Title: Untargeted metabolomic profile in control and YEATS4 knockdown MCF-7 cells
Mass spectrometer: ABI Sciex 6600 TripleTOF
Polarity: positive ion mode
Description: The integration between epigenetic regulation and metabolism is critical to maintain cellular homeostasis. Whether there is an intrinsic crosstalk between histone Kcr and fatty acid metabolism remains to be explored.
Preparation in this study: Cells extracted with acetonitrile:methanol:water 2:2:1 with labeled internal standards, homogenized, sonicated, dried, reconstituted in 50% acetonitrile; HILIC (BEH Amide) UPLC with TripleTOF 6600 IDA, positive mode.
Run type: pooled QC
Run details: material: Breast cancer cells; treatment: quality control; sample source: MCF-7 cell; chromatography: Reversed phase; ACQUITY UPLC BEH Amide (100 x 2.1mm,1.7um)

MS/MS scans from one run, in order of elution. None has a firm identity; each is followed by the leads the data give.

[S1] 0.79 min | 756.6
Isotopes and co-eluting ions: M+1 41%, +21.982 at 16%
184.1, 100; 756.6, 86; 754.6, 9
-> Ion formula C43H83NO7P+; adduct and structure open. A better scan would help confirm this.

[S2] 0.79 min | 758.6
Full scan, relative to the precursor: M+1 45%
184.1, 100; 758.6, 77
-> Ion formula probably C43H85NO7P+. A better scan would help confirm this.

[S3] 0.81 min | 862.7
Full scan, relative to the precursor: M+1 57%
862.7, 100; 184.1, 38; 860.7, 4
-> Ion formula probably C51H93NO7P+. A better scan would help confirm this.

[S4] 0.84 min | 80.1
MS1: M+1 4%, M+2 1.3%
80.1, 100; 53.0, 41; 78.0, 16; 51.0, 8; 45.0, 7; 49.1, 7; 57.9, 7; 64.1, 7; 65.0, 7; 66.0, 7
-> Ion formula C5H6N+; adduct and structure open.

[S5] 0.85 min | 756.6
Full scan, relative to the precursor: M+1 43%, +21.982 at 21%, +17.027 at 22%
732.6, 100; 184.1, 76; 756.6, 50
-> Ion formula C43H83NO7P+; adduct and structure open. A better scan would help confirm this.

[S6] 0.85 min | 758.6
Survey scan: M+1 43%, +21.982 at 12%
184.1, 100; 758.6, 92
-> Ion formula probably C43H85NO7P+. A better scan would help confirm this.

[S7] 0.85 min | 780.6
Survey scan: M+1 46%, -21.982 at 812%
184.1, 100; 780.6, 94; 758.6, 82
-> Ion formula probably C43H84NNaO7P+. This ion alone may not settle the call.

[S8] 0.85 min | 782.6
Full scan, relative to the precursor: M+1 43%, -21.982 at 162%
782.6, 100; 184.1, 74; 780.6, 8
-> Ion formula probably C45H85NO7P+. A better scan would help confirm this.

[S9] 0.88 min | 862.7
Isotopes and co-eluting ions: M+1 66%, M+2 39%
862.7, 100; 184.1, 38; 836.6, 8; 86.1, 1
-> Ion formula probably C51H93NO7P+. A better scan would help confirm this.

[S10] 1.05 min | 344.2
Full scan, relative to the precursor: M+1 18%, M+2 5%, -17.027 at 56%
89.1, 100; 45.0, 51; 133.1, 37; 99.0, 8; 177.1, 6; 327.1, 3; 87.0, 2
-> Ion formula probably C18H34NO5+. This spectrum alone may not be enough to confirm it.

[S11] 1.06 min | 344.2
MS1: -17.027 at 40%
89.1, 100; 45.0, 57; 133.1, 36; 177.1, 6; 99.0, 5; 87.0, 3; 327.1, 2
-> Ion formula probably C18H34NO5+. This spectrum alone may not be enough to confirm it. Estimated probability 0.84.

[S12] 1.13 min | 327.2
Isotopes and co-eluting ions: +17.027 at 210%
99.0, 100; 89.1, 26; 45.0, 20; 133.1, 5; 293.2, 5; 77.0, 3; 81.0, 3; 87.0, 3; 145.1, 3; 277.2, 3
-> Ion formula probably C18H31O5+. This spectrum alone may not be enough to confirm it.

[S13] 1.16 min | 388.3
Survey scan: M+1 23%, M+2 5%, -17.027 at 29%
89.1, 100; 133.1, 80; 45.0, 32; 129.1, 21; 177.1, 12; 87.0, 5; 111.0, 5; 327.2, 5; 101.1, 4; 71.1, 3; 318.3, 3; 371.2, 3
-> Ion formula probably C20H38NO6+. This spectrum alone may not be enough to confirm it. Estimated probability 0.53.

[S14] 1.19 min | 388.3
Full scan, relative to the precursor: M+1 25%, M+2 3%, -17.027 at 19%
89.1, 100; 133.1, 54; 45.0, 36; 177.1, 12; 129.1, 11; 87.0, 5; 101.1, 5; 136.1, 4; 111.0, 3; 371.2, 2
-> Ion formula probably C20H38NO6+. This spectrum alone may not be enough to confirm it.

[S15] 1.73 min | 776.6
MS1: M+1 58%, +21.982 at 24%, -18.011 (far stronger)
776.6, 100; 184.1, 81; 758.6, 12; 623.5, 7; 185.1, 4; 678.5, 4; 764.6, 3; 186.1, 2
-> Ion formula probably C43H87NO8P+. A better scan would help confirm this.

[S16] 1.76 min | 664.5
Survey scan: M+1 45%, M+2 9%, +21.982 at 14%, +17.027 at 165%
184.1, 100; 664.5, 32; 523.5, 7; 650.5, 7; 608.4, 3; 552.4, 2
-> Ion formula probably C36H75NO7P+. A better scan would help confirm this.
